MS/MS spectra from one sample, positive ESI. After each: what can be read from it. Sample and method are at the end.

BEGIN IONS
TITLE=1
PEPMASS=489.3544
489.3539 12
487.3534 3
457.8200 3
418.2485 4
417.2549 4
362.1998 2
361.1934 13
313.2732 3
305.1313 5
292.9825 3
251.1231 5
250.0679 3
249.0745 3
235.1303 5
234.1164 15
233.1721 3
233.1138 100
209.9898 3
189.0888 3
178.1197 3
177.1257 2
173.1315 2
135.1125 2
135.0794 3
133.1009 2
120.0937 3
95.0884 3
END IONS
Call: Ion C28H50NaO5+, likely [M+Na]+ of C28H50O5; structure open. Eluted at 497 s.
Peak assignments: 489.3539: C28H50NaO5+ (precursor); 235.1303: C12H20NaO3+; 233.1138: C12H18NaO3+

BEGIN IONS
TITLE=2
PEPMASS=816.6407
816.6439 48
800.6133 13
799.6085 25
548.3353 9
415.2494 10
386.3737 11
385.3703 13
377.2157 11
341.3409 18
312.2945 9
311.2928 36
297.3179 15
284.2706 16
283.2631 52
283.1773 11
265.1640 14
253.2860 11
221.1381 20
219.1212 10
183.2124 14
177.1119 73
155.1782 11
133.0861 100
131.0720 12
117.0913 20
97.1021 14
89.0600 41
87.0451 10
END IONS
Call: Tentatively CCCCCCCCCCCCCCCCCCOCCOCCOCCOCCOCCOCCOCCOCCOCCOCCOCCOCCO or a related isomer (C42H86O13, [M+NH4]+). Eluted at 498 s.
Possible structures for C42H86O13 [M+NH4]+ (probability): CCCCCCCCCCCCCCCCCCOCCOCCOCCOCCOCCOCCOCCOCCOCCOCCOCCOCCO 0.40; CC(CCC(COCCOCCOCCOCCOCCOCCOCCOCCOCCOCCOCCOCCO)C(C)CC(C)(C)C)CC(C)(C)C 0.03; not listed 0.57
Peak assignments: 816.6439: C42H90NO13+ (precursor); 800.6133: C41H86NO13+ (CH4 lost); 415.2494: C25H35O5+; 377.2157: C18H33O8+; 341.3409: C22H45O2+; 283.1773: C15H25NO4+•; 265.1640: C12H25O6+; 221.1381: C10H21O5+; 177.1119: C8H17O4+; 133.0861: C6H13O3+; 117.0913: C6H13O2+; 97.1021: C7H13+; 89.0600: C4H9O2+; 87.0451: C4H7O2+

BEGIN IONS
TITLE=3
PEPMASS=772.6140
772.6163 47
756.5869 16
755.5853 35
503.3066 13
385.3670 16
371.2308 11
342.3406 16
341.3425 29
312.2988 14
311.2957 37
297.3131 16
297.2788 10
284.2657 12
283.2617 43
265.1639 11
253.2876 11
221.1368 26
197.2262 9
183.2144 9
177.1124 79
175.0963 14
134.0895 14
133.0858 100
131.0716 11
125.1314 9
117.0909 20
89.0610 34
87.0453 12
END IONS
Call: Tentatively CCCCCCCCCCCCCCCCCCOCCOCCOCCOCCOCCOCCOCCOCCOCCOCCOCCO or a related isomer (C40H82O12, [M+NH4]+). Class: Organooxygen compounds. Eluted at 499 s.
Possible structures for C40H82O12 [M+NH4]+ (probability): CCCCCCCCCCCCCCCCCCOCCOCCOCCOCCOCCOCCOCCOCCOCCOCCOCCO 0.33; not listed 0.67
Peak assignments: 772.6163: C40H86NO12+ (precursor); 755.5853: C40H83O12+ (NH3 lost); 503.3066: C22H47O12+; 385.3670: C24H49O3+; 371.2308: C19H33NO6+•; 341.3425: C22H45O2+; 297.2788: C19H37O2+; 265.1639: C12H25O6+; 253.2876: C18H37+; 197.2262: C14H29+; 177.1124: C8H17O4+; 175.0963: C8H15O4+; 133.0858: C6H13O3+; 117.0909: C6H13O2+

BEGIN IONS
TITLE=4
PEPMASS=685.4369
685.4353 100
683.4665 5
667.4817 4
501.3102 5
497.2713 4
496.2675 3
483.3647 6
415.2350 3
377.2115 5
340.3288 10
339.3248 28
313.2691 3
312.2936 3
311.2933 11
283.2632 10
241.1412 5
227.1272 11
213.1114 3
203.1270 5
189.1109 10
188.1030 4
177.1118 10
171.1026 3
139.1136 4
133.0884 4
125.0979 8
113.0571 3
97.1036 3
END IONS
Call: Composition C42H63NaO4P+; not identified further. Another ion of the same compound would help confirm this. Eluted at 495 s.

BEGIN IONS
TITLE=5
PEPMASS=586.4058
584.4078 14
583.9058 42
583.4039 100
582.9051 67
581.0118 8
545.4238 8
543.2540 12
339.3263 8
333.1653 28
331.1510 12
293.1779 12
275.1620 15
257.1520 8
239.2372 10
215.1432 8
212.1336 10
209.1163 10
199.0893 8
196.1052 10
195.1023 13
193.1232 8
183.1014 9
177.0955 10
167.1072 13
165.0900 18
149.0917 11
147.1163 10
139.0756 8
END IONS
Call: By mass alone: 149.0917 C5H13N2O3+, 147.1163 C11H15+. Eluted at 501 s.

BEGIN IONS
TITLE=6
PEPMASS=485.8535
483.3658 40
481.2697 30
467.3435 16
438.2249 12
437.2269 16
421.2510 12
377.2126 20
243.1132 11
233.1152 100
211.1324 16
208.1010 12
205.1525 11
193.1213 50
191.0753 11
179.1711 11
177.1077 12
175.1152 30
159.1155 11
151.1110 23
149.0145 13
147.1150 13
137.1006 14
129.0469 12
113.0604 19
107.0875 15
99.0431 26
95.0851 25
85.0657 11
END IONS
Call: By mass alone: 113.0604 C6H9O2+, 95.0851 C7H11+, 85.0657 C5H9O+. Eluted at 495 s.

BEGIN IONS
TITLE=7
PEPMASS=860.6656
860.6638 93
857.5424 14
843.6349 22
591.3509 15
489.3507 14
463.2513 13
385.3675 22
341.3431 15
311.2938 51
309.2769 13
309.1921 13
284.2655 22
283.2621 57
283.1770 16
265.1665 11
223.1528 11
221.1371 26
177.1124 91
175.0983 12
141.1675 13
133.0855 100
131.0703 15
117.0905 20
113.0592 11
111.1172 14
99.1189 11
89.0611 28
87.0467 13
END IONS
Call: Tentative composition C44H94NO14+. Eluted at 497 s.
Possible structures for C44H90O14 [M+NH4]+ (probability): CCCCCCCCCCCCCCCCCCOCCOCCOCCOCCOCCOCCOCCOCCOCCOCCOCCOCCOCCO 0.39; not listed 0.61
Peak assignments: 860.6638: C44H94NO14+ (precursor); 385.3675: C24H49O3+; 341.3431: C22H45O2+; 309.2769: C20H37O2+; 309.1921: C14H29O7+; 283.1770: C12H27O7+; 265.1665: C15H23NO3+•; 223.1528: C10H23O5+; 221.1371: C10H21O5+; 177.1124: C8H17O4+; 175.0983: C11H13NO+•; 133.0855: C6H13O3+; 131.0703: C6H11O3+; 117.0905: C6H13O2+; 113.0592: C6H9O2+; 111.1172: C8H15+

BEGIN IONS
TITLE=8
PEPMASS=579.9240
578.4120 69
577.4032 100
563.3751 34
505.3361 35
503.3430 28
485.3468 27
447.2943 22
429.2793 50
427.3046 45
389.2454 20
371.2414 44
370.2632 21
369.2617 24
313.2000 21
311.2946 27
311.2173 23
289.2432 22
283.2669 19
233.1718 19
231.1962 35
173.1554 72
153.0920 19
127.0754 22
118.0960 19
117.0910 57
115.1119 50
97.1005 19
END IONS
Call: By mass alone: 153.0920 C9H13O2+, 97.1005 C7H13+. Eluted at 501 s.

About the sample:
Species: Homo sapiens
Mass spectrometer: maXis
Study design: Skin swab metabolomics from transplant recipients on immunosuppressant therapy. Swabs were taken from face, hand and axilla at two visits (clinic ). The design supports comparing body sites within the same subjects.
Material: hand skin swab
Treatment: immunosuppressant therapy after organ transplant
Clinical group: transplant recipients, chronic illness
Time: lab visit
Method: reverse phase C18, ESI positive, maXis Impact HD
Extract: methanol 100%
Side: Left
Project: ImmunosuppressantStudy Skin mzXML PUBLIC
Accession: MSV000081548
